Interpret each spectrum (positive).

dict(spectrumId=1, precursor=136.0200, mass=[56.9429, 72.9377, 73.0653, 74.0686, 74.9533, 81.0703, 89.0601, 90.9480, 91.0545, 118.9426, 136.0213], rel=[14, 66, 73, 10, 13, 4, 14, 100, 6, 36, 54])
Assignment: No confident formula. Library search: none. tR 201 s.

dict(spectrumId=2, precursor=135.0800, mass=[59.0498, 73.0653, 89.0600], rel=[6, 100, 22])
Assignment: The ion is C9H11O+. tR 202 s.

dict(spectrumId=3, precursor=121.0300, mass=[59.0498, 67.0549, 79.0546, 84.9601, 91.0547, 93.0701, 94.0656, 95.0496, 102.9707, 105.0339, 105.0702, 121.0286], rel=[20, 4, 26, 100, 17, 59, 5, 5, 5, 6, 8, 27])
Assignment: Ion formula probably C7H5O2+. Some main peaks are unassigned, so the spectrum may be mixed. tR 203 s.

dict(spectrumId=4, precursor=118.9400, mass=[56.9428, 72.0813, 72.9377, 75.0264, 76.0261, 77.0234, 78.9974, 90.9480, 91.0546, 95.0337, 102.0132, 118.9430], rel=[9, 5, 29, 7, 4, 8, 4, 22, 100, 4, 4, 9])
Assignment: No confident formula. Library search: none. tR 204 s.

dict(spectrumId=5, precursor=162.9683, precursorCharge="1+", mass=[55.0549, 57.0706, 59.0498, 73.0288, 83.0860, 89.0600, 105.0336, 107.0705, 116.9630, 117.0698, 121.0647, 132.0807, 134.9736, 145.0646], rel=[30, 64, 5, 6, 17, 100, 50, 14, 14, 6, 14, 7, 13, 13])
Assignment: Mass differences fit CO to 134.9736, CH2O2 to 116.9630. No confident formula. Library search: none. tR 204 s.

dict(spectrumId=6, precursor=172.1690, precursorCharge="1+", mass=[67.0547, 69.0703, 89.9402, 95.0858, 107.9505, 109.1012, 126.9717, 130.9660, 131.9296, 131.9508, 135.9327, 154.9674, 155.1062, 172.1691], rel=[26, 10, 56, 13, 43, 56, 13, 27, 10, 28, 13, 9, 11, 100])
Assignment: The ion is C10H22NO+. tR 206 s.

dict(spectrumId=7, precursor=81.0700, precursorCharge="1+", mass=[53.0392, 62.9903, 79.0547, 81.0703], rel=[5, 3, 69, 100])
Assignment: The ion is C6H9+. tR 207 s.

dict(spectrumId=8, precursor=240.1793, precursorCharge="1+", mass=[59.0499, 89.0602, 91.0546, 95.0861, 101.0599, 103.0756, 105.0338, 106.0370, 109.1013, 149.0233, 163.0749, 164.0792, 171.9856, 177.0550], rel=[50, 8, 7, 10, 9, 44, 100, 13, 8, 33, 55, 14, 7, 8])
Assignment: The ion is C10H26NO5+. tR 207 s.

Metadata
Listed for the study as a whole: Bacteria, Fungi
Instrument: Q Exactive Plus
Study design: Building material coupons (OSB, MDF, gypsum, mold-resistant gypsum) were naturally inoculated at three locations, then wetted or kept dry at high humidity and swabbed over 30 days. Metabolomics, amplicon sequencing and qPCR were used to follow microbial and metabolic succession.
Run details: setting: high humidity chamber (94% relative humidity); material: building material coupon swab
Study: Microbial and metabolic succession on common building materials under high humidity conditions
